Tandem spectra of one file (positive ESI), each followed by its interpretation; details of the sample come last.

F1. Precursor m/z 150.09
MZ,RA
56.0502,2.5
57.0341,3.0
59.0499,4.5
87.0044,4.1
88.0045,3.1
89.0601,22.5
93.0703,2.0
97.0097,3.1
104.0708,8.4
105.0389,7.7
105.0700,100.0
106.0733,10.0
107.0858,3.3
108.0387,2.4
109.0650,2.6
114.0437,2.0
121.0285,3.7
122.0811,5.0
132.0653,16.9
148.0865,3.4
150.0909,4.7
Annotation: Fragments with one fitting formula: 105.0700 C8H9+, 89.0601 C4H9O2+. Often a marker: 89.0601 (polyethylene glycol unit); isomers are possible. No formula scored well. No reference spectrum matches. Retention 11.4 min.

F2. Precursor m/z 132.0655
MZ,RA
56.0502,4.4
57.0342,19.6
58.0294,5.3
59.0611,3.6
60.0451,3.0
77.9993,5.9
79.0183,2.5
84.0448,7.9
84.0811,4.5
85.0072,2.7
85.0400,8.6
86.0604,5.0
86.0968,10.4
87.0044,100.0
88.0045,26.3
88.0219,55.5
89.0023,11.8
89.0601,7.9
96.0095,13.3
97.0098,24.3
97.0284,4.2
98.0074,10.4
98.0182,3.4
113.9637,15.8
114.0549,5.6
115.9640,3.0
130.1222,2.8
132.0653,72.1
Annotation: Fragments with one fitting formula: 114.0549 C5H8NO2+, 89.0601 C4H9O2+, 86.0604 C4H8NO+, 85.0400 C3H5N2O+, 84.0448 C4H6NO+. No formula scored well. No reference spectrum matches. Retention 11.4 min.

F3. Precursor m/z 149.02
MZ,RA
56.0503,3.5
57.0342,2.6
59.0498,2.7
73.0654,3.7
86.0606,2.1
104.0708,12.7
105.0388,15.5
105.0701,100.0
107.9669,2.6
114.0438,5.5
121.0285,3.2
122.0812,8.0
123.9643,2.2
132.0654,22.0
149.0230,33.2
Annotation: No formula scored well. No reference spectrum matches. Retention 11.4 min.

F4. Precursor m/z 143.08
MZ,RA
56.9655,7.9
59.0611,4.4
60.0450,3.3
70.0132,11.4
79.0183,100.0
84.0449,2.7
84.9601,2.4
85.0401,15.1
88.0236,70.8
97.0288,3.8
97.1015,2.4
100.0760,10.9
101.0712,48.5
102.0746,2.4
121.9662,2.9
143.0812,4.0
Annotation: Fragments with one fitting formula: 101.0712 C4H9N2O+, 100.0760 C5H10NO+, 85.0401 C3H5N2O+. No formula scored well. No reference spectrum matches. Retention 11.4 min.

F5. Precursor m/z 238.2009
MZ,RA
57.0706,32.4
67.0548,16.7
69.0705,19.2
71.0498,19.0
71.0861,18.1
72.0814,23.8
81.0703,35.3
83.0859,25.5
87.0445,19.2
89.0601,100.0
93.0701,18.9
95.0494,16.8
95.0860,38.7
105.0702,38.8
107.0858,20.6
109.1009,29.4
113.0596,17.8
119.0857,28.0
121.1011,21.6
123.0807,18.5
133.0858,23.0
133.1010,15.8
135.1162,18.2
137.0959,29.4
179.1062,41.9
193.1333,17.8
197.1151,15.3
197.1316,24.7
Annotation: No formula scored well. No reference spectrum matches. Retention 11.5 min.

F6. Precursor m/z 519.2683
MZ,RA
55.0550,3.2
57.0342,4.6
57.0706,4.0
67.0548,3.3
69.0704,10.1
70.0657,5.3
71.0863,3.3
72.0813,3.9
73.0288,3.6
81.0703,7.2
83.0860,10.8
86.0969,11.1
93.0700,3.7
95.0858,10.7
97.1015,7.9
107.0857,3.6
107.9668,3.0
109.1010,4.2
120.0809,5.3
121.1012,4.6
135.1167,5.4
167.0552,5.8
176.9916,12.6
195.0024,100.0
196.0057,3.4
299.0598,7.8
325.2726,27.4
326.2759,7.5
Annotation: Fragments with one fitting formula: 120.0809 C8H10N+, 97.1015 C7H13+, 95.0858 C7H11+, 86.0969 C5H12N+, 83.0860 C6H11+, 81.0703 C6H9+, 70.0657 C4H8N+, 69.0704 C5H9+. No formula scored well. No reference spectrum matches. Retention 11.5 min.

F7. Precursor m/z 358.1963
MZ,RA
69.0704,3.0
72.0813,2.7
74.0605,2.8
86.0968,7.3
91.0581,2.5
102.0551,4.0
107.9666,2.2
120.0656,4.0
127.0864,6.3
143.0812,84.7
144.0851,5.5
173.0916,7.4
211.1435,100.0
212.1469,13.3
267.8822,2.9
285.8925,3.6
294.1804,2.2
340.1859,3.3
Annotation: Fragments with one fitting formula: 127.0864 C6H11N2O+, 86.0968 C5H12N+. No formula scored well. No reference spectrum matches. Retention 11.5 min.

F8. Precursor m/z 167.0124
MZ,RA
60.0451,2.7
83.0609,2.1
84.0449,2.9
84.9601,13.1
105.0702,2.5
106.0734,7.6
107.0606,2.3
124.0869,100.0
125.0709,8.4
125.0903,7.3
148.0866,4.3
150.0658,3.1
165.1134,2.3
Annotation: No formula scored well. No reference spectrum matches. Retention 11.5 min.

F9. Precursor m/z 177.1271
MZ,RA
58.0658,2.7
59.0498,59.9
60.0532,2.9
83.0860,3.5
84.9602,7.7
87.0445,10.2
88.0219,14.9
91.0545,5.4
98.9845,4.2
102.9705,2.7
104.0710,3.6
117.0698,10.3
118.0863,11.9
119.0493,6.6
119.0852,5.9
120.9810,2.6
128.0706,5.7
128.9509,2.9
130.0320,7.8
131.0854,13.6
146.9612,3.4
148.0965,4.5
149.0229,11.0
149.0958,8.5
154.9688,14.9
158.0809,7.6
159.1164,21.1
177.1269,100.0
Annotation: Fragments with one fitting formula: 131.0854 C10H11+, 117.0698 C9H9+, 91.0545 C7H7+, 83.0860 C6H11+, 59.0498 C3H7O+. No formula scored well. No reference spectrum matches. Retention 11.5 min.

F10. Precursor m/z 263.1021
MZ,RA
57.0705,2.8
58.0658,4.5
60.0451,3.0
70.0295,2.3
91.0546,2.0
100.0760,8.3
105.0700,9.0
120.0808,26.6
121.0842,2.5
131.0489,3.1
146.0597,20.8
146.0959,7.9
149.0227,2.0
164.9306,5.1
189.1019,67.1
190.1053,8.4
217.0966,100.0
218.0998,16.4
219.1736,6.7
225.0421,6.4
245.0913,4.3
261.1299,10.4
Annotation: Fragments with one fitting formula: 120.0808 C8H10N+, 105.0700 C8H9+, 100.0760 C5H10NO+. Often a marker: 120.0808 (phenylalanine immonium); isomers are possible. No formula scored well. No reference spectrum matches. Retention 11.6 min.

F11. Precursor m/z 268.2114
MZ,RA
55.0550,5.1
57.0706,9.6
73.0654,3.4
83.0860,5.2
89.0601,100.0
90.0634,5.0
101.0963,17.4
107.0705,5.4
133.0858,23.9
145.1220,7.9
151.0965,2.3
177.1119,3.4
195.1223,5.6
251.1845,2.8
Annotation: Fragments with one fitting formula: 107.0705 C4H11O3+, 83.0860 C6H11+. No formula scored well. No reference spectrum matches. Retention 11.6 min.

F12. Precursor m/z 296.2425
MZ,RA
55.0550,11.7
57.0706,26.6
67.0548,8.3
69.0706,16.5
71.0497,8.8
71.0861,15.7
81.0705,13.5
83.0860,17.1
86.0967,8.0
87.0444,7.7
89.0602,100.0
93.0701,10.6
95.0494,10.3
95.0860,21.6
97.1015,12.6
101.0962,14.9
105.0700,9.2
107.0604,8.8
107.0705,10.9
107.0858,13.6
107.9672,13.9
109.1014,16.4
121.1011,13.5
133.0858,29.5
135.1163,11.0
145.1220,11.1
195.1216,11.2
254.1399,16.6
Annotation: Fragments with one fitting formula: 121.1011 C9H13+, 109.1014 C8H13+, 107.0858 C8H11+, 107.0705 C4H11O3+, 97.1015 C7H13+, 95.0860 C7H11+, 95.0494 C6H7O+, 93.0701 C7H9+, 89.0602 C4H9O2+, 87.0444 C4H7O2+, 86.0967 C5H12N+, 83.0860 C6H11+, 81.0705 C6H9+, 71.0861 C5H11+, 71.0497 C4H7O+, 67.0548 C5H7+. Often a marker: 89.0602 (polyethylene glycol unit); isomers are possible. No formula scored well. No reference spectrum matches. Retention 11.6 min.

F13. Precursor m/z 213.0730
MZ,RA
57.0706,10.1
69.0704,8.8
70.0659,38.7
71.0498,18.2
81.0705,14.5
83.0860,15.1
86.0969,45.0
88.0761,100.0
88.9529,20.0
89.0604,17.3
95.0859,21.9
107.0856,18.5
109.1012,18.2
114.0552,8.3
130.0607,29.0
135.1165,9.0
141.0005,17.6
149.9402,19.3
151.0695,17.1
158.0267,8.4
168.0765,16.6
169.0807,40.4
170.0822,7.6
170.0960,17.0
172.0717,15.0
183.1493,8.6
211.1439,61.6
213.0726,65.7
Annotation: Fragments with one fitting formula: 172.0717 C6H10N3O3+, 89.0604 C4H9O2+, 83.0860 C6H11+, 81.0705 C6H9+, 71.0498 C4H7O+, 69.0704 C5H9+, 57.0706 C4H9+. Often a marker: 89.0604 (polyethylene glycol unit); isomers are possible. No formula scored well. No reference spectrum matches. Retention 11.6 min.

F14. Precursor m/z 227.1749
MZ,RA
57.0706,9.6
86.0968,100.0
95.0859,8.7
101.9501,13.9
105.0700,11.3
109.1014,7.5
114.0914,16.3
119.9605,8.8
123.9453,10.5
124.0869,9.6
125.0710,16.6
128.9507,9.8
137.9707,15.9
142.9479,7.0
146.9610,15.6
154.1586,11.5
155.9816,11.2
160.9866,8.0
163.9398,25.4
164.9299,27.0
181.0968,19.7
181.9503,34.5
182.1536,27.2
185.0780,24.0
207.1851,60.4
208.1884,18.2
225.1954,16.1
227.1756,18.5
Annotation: Fragments with one fitting formula: 125.0710 C6H9N2O+, 114.0914 C6H12NO+, 109.1014 C8H13+, 95.0859 C7H11+, 86.0968 C5H12N+. Often a marker: 86.0968 (leucine or isoleucine immonium); isomers are possible. No formula scored well. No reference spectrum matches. Retention 11.6 min.

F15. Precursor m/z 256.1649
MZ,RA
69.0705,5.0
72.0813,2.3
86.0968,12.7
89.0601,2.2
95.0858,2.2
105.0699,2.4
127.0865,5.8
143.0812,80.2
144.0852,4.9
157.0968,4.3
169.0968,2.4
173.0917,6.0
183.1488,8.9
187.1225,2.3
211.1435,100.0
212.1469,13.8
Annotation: Fragments with one fitting formula: 127.0865 C6H11N2O+, 86.0968 C5H12N+, 69.0705 C5H9+. No formula scored well. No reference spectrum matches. Retention 11.6 min.

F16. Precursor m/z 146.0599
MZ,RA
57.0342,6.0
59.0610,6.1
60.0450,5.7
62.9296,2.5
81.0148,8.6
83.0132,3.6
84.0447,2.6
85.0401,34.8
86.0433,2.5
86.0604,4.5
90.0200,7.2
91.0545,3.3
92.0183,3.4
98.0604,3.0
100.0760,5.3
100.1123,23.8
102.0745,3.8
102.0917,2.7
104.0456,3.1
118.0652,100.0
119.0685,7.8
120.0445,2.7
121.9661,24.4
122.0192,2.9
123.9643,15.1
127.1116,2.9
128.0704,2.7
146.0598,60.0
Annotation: Fragments with one fitting formula: 118.0652 C8H8N+. No formula scored well. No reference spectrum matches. Retention 11.6 min.

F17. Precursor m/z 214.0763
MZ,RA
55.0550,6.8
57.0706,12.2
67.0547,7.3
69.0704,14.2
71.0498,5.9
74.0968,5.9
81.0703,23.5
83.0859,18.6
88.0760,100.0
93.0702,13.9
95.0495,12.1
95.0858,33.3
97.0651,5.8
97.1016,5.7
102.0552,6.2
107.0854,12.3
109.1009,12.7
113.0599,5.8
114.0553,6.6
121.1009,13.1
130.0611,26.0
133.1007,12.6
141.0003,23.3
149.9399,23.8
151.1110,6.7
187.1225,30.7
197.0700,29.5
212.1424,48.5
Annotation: Fragments with one fitting formula: 97.1016 C7H13+, 97.0651 C6H9O+, 95.0858 C7H11+, 95.0495 C6H7O+, 93.0702 C7H9+, 88.0760 C4H10NO+, 83.0859 C6H11+, 81.0703 C6H9+, 74.0968 C4H12N+, 71.0498 C4H7O+, 69.0704 C5H9+, 67.0547 C5H7+. No formula scored well. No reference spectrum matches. Retention 11.7 min.

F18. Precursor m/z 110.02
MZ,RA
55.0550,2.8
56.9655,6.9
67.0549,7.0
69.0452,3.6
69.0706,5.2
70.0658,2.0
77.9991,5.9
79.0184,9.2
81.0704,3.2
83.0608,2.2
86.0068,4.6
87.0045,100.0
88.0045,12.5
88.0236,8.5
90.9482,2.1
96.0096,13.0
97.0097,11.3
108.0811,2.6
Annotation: No formula scored well. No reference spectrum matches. Retention 11.7 min.

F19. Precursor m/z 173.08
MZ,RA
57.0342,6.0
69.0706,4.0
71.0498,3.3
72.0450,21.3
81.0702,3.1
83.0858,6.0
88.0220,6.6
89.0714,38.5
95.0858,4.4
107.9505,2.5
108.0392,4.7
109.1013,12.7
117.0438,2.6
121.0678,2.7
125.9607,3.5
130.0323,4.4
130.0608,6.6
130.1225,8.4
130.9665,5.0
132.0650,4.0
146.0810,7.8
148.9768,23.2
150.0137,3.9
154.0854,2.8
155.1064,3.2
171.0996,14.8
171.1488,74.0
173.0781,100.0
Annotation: Fragments with one fitting formula: 95.0858 C7H11+, 83.0858 C6H11+, 69.0706 C5H9+, 57.0342 C3H5O+. No formula scored well. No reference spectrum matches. Retention 11.7 min.

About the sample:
Species: Nostoc punctiforme
Instrument: Q Exactive
Preparation in this study: Colonies and surrounding agar extracted; analysed by UPLC-MS on a Q Exactive.
This injection: genotype: pks2 knockout; strain: ATCC 29133 (PCC 73102); medium: BG11 agar (with nitrogen); extract: colony and surrounding agar
Dataset: Nostoc punctiforme ATCC 29133
